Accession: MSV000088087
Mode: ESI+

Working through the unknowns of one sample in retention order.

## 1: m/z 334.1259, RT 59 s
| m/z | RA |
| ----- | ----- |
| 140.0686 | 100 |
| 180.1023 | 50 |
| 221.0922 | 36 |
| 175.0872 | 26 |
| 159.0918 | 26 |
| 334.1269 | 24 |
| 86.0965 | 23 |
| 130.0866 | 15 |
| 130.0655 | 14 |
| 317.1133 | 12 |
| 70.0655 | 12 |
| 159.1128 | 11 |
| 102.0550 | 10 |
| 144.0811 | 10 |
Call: Best ion formula, uncertain: C15H21NNaO6+. Another ion of the same compound would help confirm this. (p = 0.73).
Fragment ions: 70.0655 C4H8N+ | 86.0965 C5H12N+ | 102.0550 C4H8NO2+ | 130.0655 C9H8N+ | 130.0866 C6H12NO2+ | 140.0686 C5H11NNaO2+ | 144.0811 C10H10N+ | 180.1023 C10H14NO2+ | 334.1269 C15H21NNaO6+ (precursor)

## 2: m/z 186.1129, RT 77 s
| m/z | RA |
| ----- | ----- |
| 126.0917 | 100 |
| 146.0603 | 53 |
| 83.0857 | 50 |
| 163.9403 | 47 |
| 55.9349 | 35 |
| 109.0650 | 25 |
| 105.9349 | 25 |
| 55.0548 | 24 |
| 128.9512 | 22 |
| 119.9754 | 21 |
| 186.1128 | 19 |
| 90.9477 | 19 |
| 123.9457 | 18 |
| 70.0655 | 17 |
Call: Best ion formula, uncertain: C9H16NO3+. Another ion of the same compound would help confirm this. Some main peaks are unassigned, so the spectrum may be mixed.

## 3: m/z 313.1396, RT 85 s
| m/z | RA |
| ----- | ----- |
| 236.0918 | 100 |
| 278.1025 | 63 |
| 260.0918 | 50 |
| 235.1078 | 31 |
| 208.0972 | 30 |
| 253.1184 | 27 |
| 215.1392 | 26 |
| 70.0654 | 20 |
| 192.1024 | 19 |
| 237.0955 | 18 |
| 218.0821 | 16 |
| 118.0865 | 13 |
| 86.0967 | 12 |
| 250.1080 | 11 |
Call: C14H21N2O6+; most likely C14H17NO6 as [M+NH4]+. No structure assigned. (p = 0.74).
Fragment ions: 70.0654 C4H8N+ | 86.0967 C5H12N+ | 118.0865 C5H12NO2+ | 192.1024 C11H14NO2+ | 208.0972 C11H14NO3+ | 215.1392 C10H19N2O3+ | 218.0821 C12H12NO3+ | 235.1078 C12H15N2O3+ | 236.0918 C12H14NO4+ | 250.1080 C13H16NO4+ | 253.1184 C12H17N2O4+ | 260.0918 C14H14NO4+ | 278.1025 C14H16NO5+

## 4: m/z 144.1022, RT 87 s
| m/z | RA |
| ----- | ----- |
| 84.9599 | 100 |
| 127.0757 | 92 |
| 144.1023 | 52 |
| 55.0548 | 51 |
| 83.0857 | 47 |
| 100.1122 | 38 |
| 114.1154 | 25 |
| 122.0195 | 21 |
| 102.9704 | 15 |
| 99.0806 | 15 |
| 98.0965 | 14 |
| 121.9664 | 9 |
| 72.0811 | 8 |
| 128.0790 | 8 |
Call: Best ion formula, uncertain: C7H14NO2+. (p = 0.56).
Fragment ions: 55.0548 C4H7+ | 72.0811 C4H10N+ | 83.0857 C6H11+ | 98.0965 C6H12N+ | 99.0806 C6H11O+ | 100.1122 C6H14N+ | 127.0757 C7H11O2+ | 144.1023 C7H14NO2+ (precursor)

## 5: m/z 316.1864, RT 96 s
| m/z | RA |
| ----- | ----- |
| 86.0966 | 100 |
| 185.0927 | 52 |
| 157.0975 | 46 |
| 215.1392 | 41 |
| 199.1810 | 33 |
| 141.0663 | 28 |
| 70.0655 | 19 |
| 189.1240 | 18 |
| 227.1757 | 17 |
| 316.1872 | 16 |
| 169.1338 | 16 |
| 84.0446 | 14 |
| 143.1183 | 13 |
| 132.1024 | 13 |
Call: By mass alone: 169.1338 C9H17N2O+, 157.0975 C7H13N2O2+, 143.1183 C7H15N2O+, 141.0663 C6H9N2O2+, 132.1024 C6H14NO2+, 86.0966 C5H12N+, 84.0446 C4H6NO+, 70.0655 C4H8N+. Commonly read as 86.0966 (leucine or isoleucine immonium), 70.0655 (proline immonium), though other structures fit. Ranked ion formulas (unconfirmed): C14H26N3O5+ (score 0.26, explains 94%).

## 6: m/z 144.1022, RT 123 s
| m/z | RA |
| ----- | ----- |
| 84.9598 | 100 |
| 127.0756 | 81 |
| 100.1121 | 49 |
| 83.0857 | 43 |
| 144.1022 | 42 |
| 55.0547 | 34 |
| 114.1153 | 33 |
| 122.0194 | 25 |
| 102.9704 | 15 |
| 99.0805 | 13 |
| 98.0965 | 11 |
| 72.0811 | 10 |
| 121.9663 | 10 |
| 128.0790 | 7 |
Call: Best ion formula, uncertain: C7H14NO2+. (p = 0.56).
Fragment ions: 55.0547 C4H7+ | 72.0811 C4H10N+ | 83.0857 C6H11+ | 98.0965 C6H12N+ | 99.0805 C6H11O+ | 100.1121 C6H14N+ | 127.0756 C7H11O2+ | 144.1022 C7H14NO2+ (precursor)

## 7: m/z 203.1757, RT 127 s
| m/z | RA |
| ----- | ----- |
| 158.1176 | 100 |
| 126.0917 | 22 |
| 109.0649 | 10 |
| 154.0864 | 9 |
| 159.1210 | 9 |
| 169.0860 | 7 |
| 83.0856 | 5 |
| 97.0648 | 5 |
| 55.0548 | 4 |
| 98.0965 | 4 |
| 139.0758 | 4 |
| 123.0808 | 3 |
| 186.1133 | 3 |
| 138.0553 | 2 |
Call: Best ion formula, uncertain: C10H23N2O2+. (p = 0.51).
Fragment ions: 83.0856 C6H11+ | 97.0648 C6H9O+ | 109.0649 C7H9O+ | 126.0917 C7H12NO+ | 158.1176 C8H16NO2+

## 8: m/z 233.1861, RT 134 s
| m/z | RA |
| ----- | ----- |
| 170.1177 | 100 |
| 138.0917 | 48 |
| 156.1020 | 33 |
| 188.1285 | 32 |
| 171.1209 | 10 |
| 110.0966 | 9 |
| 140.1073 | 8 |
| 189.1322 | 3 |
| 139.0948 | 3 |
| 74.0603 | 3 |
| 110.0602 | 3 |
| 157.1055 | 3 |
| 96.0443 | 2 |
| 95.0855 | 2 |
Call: C11H25N2O3+; most likely C11H21NO3 as [M+NH4]+. No structure assigned. (p = 0.81).
Fragment ions: 110.0966 C7H12N+ | 138.0917 C8H12NO+ | 140.1073 C8H14NO+ | 156.1020 C8H14NO2+ | 170.1177 C9H16NO2+ | 188.1285 C9H18NO3+

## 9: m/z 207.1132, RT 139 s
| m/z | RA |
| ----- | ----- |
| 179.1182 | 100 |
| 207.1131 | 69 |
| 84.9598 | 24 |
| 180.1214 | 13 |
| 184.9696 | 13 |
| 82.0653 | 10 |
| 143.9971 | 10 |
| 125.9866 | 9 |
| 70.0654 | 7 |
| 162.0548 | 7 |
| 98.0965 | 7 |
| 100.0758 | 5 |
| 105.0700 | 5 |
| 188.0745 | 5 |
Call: Best ion formula, uncertain: C11H15N2O2+. (p = 0.55).
Fragment ions: 70.0654 C4H8N+ | 82.0653 C5H8N+ | 98.0965 C6H12N+ | 100.0758 C5H10NO+ | 105.0700 C8H9+ | 162.0548 C9H8NO2+ | 179.1182 C10H15N2O+ | 207.1131 C11H15N2O2+ (precursor)

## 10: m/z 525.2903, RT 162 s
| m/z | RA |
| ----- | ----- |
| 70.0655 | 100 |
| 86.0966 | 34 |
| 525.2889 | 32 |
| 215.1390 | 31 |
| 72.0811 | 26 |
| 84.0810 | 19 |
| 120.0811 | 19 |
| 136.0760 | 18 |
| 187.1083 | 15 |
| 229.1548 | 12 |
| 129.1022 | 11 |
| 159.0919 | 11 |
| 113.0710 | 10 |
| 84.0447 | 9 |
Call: By mass alone: 159.0919 C10H11N2+, 136.0760 C8H10NO+, 129.1022 C6H13N2O+, 120.0811 C8H10N+, 113.0710 C5H9N2O+, 86.0966 C5H12N+, 84.0810 C5H10N+, 84.0447 C4H6NO+, 72.0811 C4H10N+, 70.0655 C4H8N+. Commonly read as 136.0760 (tyrosine immonium), 120.0811 (phenylalanine immonium), 86.0966 (leucine or isoleucine immonium), though other structures fit.

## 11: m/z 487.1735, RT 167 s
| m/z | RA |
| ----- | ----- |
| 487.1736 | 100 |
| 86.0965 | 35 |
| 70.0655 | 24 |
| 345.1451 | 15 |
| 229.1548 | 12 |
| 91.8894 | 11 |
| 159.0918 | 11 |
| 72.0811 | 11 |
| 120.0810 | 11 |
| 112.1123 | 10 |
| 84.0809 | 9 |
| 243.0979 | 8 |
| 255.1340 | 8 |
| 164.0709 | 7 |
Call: C20H28N6NaO5S+; most likely C20H28N6O5S as [M+Na]+. No structure assigned. Another ion of the same compound would help confirm this. (p = 0.88).
Fragment ions: 70.0655 C4H8N+ | 72.0811 C4H10N+ | 84.0809 C5H10N+ | 86.0965 C5H12N+ | 112.1123 C7H14N+ | 120.0810 C8H10N+ | 159.0918 C10H11N2+ | 164.0709 C9H10NO2+ | 229.1548 C11H21N2O3+ | 243.0979 C10H15N2O5+ | 487.1736 C20H28N6NaO5S+ (precursor)

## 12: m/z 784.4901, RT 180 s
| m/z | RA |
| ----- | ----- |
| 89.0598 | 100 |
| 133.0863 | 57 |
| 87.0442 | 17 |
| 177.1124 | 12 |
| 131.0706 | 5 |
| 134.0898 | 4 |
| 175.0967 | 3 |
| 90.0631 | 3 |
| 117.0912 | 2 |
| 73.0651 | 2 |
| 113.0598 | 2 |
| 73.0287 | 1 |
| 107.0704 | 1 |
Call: [M+NH4]+ of C34H70O18, probably HO-PEG17-OH, OCCOCCOCCOCCOCCOCCOCCOCCOCCOCCOCCOCCOCCOCCOCCOCCOCCO. (p = 0.87).
Fragment ions: 87.0442 C4H7O2+ | 89.0598 C4H9O2+ | 131.0706 C6H11O3+ | 133.0863 C6H13O3+ | 177.1124 C8H17O4+
Ranked candidates for C34H70O18 [M+NH4]+: HO-PEG17-OH, OCCOCCOCCOCCOCCOCCOCCOCCOCCOCCOCCOCCOCCOCCOCCOCCOCCO: 0.87 | something else: 0.13

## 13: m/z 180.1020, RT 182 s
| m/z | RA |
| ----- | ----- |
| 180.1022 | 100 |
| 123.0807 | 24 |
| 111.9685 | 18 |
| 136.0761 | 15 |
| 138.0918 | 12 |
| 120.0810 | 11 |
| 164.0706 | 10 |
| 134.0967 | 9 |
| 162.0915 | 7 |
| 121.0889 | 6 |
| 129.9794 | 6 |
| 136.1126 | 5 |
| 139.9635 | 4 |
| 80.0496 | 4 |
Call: Composition C10H14NO2+; not identified further. This scan alone may not settle the call. (p = 0.98).
Fragment ions: 80.0496 C5H6N+ | 120.0810 C8H10N+ | 121.0889 C8H11N+• | 123.0807 C8H11O+ | 134.0967 C9H12N+ | 136.0761 C8H10NO+ | 136.1126 C9H14N+ | 138.0918 C8H12NO+ | 162.0915 C10H12NO+ | 164.0706 C9H10NO2+ | 180.1022 C10H14NO2+ (precursor)

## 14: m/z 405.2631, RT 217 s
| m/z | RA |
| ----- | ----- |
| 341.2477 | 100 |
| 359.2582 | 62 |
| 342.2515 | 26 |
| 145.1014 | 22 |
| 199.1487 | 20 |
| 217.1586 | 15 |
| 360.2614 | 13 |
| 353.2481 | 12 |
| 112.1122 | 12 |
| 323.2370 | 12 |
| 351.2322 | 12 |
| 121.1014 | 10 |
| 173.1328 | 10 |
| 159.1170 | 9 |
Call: Best ion formula, uncertain: C24H37O5+. (p = 0.55).
Fragment ions: 121.1014 C9H13+ | 145.1014 C11H13+ | 159.1170 C12H15+ | 173.1328 C13H17+ | 199.1487 C15H19+ | 217.1586 C15H21O+ | 323.2370 C23H31O+ | 341.2477 C23H33O2+ | 351.2322 C24H31O2+ | 359.2582 C23H35O3+

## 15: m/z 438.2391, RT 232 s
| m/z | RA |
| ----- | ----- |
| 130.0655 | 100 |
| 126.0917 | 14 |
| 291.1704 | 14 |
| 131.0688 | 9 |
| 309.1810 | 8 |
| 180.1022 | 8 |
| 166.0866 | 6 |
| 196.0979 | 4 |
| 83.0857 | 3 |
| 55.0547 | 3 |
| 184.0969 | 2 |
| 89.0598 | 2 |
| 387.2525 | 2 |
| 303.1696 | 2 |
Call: C25H32N3O4+; most likely C25H31N3O4 as [M+H]+. No structure assigned. (p = 0.74).
Fragment ions: 126.0917 C7H12NO+ | 130.0655 C9H8N+ | 166.0866 C9H12NO2+ | 180.1022 C10H14NO2+ | 196.0979 C10H14NO3+ | 291.1704 C16H23N2O3+ | 309.1810 C16H25N2O4+

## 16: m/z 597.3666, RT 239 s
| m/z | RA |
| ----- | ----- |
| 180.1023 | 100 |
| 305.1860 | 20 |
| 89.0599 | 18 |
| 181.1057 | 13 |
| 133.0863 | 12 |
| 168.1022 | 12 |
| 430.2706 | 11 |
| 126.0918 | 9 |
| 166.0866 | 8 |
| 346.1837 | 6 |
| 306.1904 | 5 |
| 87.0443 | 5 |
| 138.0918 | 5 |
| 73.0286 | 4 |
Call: [M+H]+ of C33H48N4O6, probably Stercobilinogen, CCC1C(=O)NC(Cc2[nH]c(Cc3[nH]c(CC4NC(=O)C(C)C4CC)c(C)c3CCC(=O)O)c(CCC(=O)O)c2C)C1C. (p = 0.70).
Fragment ions: 73.0286 C3H5O2+ | 87.0443 C4H7O2+ | 126.0918 C7H12NO+ | 138.0918 C8H12NO+ | 166.0866 C9H12NO2+ | 168.1022 C9H14NO2+ | 180.1023 C10H14NO2+ | 305.1860 C17H25N2O3+ | 430.2706 C24H36N3O4+
Ranked candidates for C33H48N4O6 [M+H]+: Stercobilinogen, CCC1C(=O)NC(Cc2[nH]c(Cc3[nH]c(CC4NC(=O)C(C)C4CC)c(C)c3CCC(=O)O)c(CCC(=O)O)c2C)C1C: 0.70 | something else: 0.30

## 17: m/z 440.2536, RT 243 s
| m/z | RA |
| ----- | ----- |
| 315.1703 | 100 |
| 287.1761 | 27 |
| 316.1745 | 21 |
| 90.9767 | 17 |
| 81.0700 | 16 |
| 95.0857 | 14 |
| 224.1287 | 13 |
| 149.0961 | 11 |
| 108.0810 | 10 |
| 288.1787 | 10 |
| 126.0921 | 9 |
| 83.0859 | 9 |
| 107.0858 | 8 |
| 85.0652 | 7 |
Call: By mass alone: 149.0961 C10H13O+, 108.0810 C7H10N+, 107.0858 C8H11+, 95.0857 C7H11+, 85.0652 C5H9O+, 83.0859 C6H11+, 81.0700 C6H9+.

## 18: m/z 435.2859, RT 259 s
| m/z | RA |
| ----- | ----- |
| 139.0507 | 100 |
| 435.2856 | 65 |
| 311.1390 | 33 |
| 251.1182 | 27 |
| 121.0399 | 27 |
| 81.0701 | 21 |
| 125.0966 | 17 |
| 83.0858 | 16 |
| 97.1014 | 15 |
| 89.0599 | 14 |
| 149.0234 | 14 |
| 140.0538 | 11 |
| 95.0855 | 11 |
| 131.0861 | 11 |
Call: By mass alone: 139.0507 C6H7N2O2+, 131.0861 C10H11+, 125.0966 C8H13O+, 97.1014 C7H13+, 95.0855 C7H11+, 89.0599 C4H9O2+, 83.0858 C6H11+, 81.0701 C6H9+.

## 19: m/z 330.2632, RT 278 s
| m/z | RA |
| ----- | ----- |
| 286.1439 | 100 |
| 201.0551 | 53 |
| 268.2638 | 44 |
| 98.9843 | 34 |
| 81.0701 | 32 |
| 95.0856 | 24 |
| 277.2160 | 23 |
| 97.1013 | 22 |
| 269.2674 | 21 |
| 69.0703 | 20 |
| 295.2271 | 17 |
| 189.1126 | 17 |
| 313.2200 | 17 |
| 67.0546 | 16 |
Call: Mass differences fit H2O + NH3 to 295.2271. By mass alone: 97.1013 C7H13+, 95.0856 C7H11+, 81.0701 C6H9+, 69.0703 C5H9+, 67.0546 C5H7+.

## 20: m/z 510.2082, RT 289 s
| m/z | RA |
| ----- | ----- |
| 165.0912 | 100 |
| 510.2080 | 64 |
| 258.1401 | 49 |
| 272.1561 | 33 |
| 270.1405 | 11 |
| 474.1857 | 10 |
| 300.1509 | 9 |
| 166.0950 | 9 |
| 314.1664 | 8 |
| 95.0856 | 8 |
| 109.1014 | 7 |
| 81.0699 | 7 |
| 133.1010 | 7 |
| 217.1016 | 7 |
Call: By mass alone: 165.0912 C10H13O2+, 133.1010 C10H13+, 109.1014 C8H13+, 95.0856 C7H11+, 81.0699 C6H9+. Ranked ion formulas (unconfirmed): C23H32N3O10+ (score 0.41, explains 92%).

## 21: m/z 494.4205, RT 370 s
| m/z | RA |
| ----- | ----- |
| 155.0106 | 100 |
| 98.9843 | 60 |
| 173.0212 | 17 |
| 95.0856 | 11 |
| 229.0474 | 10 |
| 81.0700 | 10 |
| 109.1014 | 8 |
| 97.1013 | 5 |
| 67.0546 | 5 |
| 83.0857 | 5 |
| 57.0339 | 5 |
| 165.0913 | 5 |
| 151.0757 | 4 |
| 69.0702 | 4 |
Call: By mass alone: 109.1014 C8H13+, 97.1013 C7H13+, 95.0856 C7H11+, 81.0700 C6H9+, 67.0546 C5H7+.

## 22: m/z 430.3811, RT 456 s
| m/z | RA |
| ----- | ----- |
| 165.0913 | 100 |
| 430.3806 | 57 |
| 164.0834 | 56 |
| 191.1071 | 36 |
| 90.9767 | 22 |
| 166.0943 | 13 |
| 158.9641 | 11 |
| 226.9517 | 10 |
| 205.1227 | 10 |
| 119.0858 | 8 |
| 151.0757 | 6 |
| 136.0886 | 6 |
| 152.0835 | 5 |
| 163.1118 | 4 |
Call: By mass alone: 165.0913 C10H13O2+, 151.0757 C9H11O2+, 119.0858 C9H11+.
